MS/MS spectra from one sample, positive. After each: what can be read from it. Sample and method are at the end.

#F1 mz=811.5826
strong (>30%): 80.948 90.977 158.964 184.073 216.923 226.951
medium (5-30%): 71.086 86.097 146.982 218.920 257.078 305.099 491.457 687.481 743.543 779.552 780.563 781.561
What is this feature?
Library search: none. No formula scored well. Low-mass fragments fit 86.097 C5H12N+, 71.086 C5H11+. It comes off at 74.7 min.

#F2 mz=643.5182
strong (>30%): 90.977 262.253 [C18H32N+] 500.483 [C34H62NO+ loss of C2H10NO4P] 518.494 [C34H64NO2+ loss of C2H8NO3P]
medium (5-30%): 67.055 [C5H7+] 69.071 [C5H9+] 80.949 81.071 [C6H9+] 82.945 95.086 [C7H11+] 158.964 216.923 226.952 280.263 501.486
weak (<5%): 62.983 83.086 [C6H11+] 237.080
Identity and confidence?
[M+H]+ of C36H71N2O5P; a weak lead is CCCCCCCCCC=CCCC=CC(O)C(COP(=O)(O)CCN)NC(=O)CCCCCCCCCCCCCCC or something close to it. It comes off at 75.0 min.
Possible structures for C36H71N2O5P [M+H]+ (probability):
- CCCCCCCCCC=CCCC=CC(O)C(COP(=O)(O)CCN)NC(=O)CCCCCCCCCCCCCCC 0.16
- other 0.84

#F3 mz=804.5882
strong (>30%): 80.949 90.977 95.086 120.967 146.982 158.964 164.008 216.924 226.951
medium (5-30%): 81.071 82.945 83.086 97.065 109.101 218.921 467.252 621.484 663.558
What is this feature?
Best ion formula, uncertain: C45H84NNaO7P+. Much of the strong signal is not assigned to this ion. It comes off at 75.1 min.

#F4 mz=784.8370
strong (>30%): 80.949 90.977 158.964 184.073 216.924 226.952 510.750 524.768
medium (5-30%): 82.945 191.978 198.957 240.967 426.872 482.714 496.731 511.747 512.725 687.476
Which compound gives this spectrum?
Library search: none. No formula scored well. It comes off at 75.9 min.

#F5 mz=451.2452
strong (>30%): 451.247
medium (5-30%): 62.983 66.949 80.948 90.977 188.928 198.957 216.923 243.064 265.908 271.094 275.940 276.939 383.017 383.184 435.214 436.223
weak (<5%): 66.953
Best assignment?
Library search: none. No formula scored well. Neutral losses: C5H8 to 383.184. It comes off at 76.1 min.

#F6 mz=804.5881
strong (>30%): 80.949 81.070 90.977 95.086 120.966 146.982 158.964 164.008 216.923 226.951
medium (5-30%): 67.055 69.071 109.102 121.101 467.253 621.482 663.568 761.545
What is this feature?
Best ion formula, uncertain: C45H84NNaO7P+. It comes off at 76.4 min.

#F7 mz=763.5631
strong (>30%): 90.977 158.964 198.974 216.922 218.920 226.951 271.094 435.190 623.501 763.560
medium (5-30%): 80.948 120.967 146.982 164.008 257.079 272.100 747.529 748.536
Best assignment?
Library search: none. No formula scored well. It comes off at 76.5 min.

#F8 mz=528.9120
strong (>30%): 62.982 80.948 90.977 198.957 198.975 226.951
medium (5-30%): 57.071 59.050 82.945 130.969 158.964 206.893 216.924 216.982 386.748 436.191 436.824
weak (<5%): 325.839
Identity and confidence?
Reads as inorganic or metal-containing ion. It comes off at 77.0 min.

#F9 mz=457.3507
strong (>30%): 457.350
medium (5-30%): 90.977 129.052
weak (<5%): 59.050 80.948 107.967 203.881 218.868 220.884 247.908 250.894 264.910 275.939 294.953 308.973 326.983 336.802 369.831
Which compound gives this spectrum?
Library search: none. No formula scored well. Low-mass fragments fit 59.050 C3H7O+. It comes off at 77.1 min.

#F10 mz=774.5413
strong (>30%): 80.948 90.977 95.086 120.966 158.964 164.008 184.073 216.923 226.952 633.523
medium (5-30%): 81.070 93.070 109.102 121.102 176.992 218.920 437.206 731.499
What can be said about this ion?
Best ion formula, uncertain: C43H78NNaO7P+. Much of the strong signal is not assigned to this ion. It comes off at 77.3 min.

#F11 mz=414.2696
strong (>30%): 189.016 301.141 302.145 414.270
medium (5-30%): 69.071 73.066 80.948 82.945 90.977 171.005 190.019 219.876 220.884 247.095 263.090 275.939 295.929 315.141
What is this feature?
[M+Na]+ of C24H38O4; a weak lead is Diisooctyl phthalate, CC(C)CCCCCOC(=O)c1ccccc1C(=O)OCCCCCC(C)C or something close to it. What was isolated is the M+1 isotope of that ion. It comes off at 77.3 min.

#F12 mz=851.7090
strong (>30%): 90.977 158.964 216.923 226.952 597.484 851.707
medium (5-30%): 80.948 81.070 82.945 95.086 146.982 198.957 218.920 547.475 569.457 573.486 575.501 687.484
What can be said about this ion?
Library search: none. No formula scored well. Low-mass fragments fit 95.086 C7H11+, 81.070 C6H9+. It comes off at 77.6 min.

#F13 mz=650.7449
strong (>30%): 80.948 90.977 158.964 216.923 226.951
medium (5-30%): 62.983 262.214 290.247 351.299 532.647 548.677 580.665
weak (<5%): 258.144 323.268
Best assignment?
Reads as inorganic or metal-containing ion. It comes off at 77.9 min.

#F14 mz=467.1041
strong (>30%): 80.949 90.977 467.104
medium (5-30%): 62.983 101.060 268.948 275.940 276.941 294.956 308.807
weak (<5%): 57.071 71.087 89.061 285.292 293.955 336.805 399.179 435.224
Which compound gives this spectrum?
Reads as inorganic or metal-containing ion. It comes off at 77.9 min.

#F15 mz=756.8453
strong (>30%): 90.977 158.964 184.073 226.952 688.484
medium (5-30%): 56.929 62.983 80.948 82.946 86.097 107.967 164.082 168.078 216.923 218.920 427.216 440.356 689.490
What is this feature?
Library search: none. No formula scored well. Low-mass fragments fit 164.082 C8H10N3O+, 86.097 C5H12N+. It comes off at 78.8 min.

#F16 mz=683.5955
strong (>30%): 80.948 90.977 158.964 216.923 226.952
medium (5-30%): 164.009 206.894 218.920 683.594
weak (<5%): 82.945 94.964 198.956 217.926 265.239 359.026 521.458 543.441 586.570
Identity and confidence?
Reads as inorganic or metal-containing ion. It comes off at 78.9 min.

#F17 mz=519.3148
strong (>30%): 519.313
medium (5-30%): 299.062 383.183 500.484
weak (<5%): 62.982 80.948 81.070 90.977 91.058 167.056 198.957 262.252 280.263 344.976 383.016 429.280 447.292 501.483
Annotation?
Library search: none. No formula scored well. Low-mass fragments fit 81.070 C6H9+. It comes off at 79.0 min.

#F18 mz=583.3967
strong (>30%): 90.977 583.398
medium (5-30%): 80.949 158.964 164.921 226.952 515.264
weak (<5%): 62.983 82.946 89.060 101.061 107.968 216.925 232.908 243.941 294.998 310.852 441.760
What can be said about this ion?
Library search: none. No formula scored well. Low-mass fragments fit 101.061 C5H9O2+, 89.060 C4H9O2+. It comes off at 79.7 min.

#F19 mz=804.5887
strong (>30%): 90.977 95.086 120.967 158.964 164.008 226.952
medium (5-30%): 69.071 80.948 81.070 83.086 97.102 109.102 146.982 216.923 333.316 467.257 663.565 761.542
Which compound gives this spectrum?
Best ion formula, uncertain: C45H84NNaO7P+. It comes off at 80.0 min.

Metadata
Organism: Bathymodiolus puteoserpentis
Instrument: Q Exactive
Preparation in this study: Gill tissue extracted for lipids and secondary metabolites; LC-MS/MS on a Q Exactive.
Material: gill tissue
Data set: Bathymodiolus comp
